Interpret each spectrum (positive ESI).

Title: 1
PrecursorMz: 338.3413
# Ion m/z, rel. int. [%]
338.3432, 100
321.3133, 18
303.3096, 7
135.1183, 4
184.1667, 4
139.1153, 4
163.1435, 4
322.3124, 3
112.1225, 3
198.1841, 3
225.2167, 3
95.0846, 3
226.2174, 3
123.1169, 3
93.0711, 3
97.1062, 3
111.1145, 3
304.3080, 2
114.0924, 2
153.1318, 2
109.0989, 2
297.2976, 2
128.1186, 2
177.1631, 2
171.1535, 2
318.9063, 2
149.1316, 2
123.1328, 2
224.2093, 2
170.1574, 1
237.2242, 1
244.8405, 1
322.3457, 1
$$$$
Ion C22H44NO+, likely [M+H]+ of C22H43NO; structure open. Class: Fatty Acyls. Estimated probability 0.90. RT = 8.4 min.
Peaks: m/z 338.3432 C22H44NO+ (precursor); m/z 322.3124 C21H40NO+; m/z 321.3133 C22H41O+; m/z 237.2242 C16H29O+; m/z 226.2174 C14H28NO+; m/z 198.1841 C12H24NO+; m/z 177.1631 C13H21+; m/z 149.1316 C11H17+; m/z 135.1183 C10H15+; m/z 123.1169 C9H15+; m/z 114.0924 C6H12NO+; m/z 95.0846 C7H11+; m/z 93.0711 C7H9+

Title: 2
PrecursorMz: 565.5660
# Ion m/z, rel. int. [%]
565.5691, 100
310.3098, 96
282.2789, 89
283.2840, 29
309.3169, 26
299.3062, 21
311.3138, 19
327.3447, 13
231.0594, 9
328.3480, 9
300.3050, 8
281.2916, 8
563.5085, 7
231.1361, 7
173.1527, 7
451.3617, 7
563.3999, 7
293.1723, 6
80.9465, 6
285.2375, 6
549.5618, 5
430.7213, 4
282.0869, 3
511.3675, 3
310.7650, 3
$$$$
Tentatively N-[2-(hexadecanoylamino)ethyl]octadecanamide, CCCCCCCCCCCCCCCCCC(=O)NCCNC(=O)CCCCCCCCCCCCCCC or a related isomer (C36H72N2O2, [M+H]+). This scan alone may not settle the call. Estimated probability 0.69. RT = 8.5 min.
Peaks: m/z 565.5691 C36H73N2O2+ (precursor); m/z 310.3098 C20H40NO+; m/z 309.3169 C21H41O+; m/z 299.3062 C18H39N2O+; m/z 282.2789 C18H36NO+; m/z 173.1527 C10H21O2+
Structure candidates for C36H72N2O2 [M+H]+, most likely first: N-[2-(hexadecanoylamino)ethyl]octadecanamide, CCCCCCCCCCCCCCCCCC(=O)NCCNC(=O)CCCCCCCCCCCCCCC 0.69; other 0.31

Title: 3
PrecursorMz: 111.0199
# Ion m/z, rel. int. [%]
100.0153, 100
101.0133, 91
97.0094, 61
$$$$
Best ion formula, uncertain: C2H8O3P+. This scan alone may not settle the call. RT = 9.1 min

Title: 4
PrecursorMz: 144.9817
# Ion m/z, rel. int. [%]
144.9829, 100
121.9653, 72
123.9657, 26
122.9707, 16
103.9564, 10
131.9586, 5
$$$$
Best ion formula, uncertain: C2H7ClO3P+. RT = 9.3 min

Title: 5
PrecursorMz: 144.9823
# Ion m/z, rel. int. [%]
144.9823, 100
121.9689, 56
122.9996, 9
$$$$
Ion formula C5H2N2NaS+; adduct and structure open. This scan alone may not settle the call. RT = 8.7 min

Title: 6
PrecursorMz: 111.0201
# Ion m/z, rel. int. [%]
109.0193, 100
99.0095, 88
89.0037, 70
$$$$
Best ion formula, uncertain: C2H8O3P+. This scan alone may not settle the call. RT = 9.2 min

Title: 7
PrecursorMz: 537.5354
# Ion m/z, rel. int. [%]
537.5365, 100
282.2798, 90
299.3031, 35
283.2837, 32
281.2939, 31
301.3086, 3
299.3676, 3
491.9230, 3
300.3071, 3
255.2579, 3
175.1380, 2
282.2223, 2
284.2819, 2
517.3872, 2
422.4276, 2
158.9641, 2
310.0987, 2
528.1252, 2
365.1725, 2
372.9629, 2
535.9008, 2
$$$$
Tentatively N-[2-(hexadecanoylamino)ethyl]hexadecanamide, CCCCCCCCCCCCCCCC(=O)NCCNC(=O)CCCCCCCCCCCCCCC or a related isomer (C34H68N2O2, [M+H]+). Class: Fatty Acyls. Estimated probability 0.66. RT = 8.9 min.
Peaks: m/z 537.5365 C34H69N2O2+ (precursor); m/z 299.3031 C18H39N2O+; m/z 282.2798 C18H36NO+; m/z 281.2939 C18H37N2+
Structure candidates for C34H68N2O2 [M+H]+, most likely first: N-[2-(hexadecanoylamino)ethyl]hexadecanamide, CCCCCCCCCCCCCCCC(=O)NCCNC(=O)CCCCCCCCCCCCCCC 0.66; other 0.34

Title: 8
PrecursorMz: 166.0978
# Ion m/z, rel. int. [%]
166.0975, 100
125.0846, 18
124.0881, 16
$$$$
Ion C8H12N3O+, likely [M+H]+ of C8H11N3O; structure open. This scan alone may not settle the call. Estimated probability 0.87. RT = 8.9 min.
Peaks: m/z 166.0975 C8H12N3O+ (precursor); m/z 124.0881 C6H10N3+
Structure candidates for C8H11N3O [M+H]+, most likely first: N-(4,6-dimethylpyrimidin-2-yl)acetamide, CC(=O)Nc1nc(C)cc(C)n1 0.31; N-(2,4-diaminophenyl)acetamide, CC(=O)Nc1ccc(N)cc1N 0.04; other 0.65

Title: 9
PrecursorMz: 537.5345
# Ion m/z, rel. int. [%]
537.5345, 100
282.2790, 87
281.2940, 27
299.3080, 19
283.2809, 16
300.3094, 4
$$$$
Tentatively N-[2-(hexadecanoylamino)ethyl]hexadecanamide, CCCCCCCCCCCCCCCC(=O)NCCNC(=O)CCCCCCCCCCCCCCC or a related isomer (C34H68N2O2, [M+H]+). Estimated probability 0.68. RT = 8.9 min.
Peaks: m/z 537.5345 C34H69N2O2+ (precursor); m/z 299.3080 C18H39N2O+; m/z 282.2790 C18H36NO+; m/z 281.2940 C18H37N2+
Structure candidates for C34H68N2O2 [M+H]+, most likely first: N-[2-(hexadecanoylamino)ethyl]hexadecanamide, CCCCCCCCCCCCCCCC(=O)NCCNC(=O)CCCCCCCCCCCCCCC 0.68; other 0.32

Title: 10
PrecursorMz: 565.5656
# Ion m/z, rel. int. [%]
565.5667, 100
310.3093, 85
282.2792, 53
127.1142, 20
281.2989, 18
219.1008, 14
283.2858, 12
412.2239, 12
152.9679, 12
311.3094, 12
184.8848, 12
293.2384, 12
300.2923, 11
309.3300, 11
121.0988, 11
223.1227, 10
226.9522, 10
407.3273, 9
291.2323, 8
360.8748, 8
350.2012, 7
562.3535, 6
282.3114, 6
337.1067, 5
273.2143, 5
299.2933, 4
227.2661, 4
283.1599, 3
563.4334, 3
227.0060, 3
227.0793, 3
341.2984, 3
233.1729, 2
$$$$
Tentatively N-[2-(hexadecanoylamino)ethyl]octadecanamide, CCCCCCCCCCCCCCCCCC(=O)NCCNC(=O)CCCCCCCCCCCCCCC or a related isomer (C36H72N2O2, [M+H]+). This scan alone may not settle the call. Estimated probability 0.69. RT = 8.5 min.
Peaks: m/z 565.5667 C36H73N2O2+ (precursor); m/z 311.3094 C19H39N2O+; m/z 310.3093 C20H40NO+; m/z 309.3300 C20H41N2+; m/z 300.2923 C18H38NO2+; m/z 299.2933 C19H39O2+; m/z 291.2323 C19H31O2+; m/z 282.2792 C18H36NO+; m/z 121.0988 C4H13N2O2+
Structure candidates for C36H72N2O2 [M+H]+, most likely first: N-[2-(hexadecanoylamino)ethyl]octadecanamide, CCCCCCCCCCCCCCCCCC(=O)NCCNC(=O)CCCCCCCCCCCCCCC 0.69; other 0.31

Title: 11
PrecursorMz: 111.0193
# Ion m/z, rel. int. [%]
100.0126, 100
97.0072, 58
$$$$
Best ion formula, uncertain: C2H8O3P+. This scan alone may not settle the call. RT = 8.8 min

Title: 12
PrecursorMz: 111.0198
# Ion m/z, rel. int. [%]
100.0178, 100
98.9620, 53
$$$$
Best ion formula, uncertain: C2H8O3P+. This scan alone may not settle the call. RT = 8.7 min

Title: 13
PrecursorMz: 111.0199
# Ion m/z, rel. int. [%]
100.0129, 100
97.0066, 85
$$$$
Best ion formula, uncertain: C2H8O3P+. This scan alone may not settle the call. RT = 8.7 min

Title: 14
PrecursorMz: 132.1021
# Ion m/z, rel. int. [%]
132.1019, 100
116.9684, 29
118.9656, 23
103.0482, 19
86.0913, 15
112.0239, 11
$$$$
Ion formula C6H14NO2+; adduct and structure open. RT = 9.1 min

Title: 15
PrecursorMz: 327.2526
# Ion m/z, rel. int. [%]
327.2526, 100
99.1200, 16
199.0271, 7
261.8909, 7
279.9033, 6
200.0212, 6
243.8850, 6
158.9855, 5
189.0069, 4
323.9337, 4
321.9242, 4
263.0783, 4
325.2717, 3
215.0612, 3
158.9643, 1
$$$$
Best ion formula, uncertain: C19H35O4+. This scan alone may not settle the call. RT = 8.7 min

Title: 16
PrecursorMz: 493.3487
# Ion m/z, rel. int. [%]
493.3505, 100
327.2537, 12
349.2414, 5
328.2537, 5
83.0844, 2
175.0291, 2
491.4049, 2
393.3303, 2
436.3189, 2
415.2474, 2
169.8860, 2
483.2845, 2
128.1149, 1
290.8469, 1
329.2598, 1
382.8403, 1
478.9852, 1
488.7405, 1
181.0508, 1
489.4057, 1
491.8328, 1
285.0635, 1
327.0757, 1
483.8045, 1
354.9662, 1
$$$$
Best ion formula, uncertain: C27H50NaO6+. RT = 8.8 min

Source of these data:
Species: Homo sapiens
MS platform: maXis
Method: C18 reverse phase, ESI positive, maXis
Material: facial skin swab
Clinical group: healthy
Extract: ethanol-water 1:1
Dataset: Shiseido skin samples
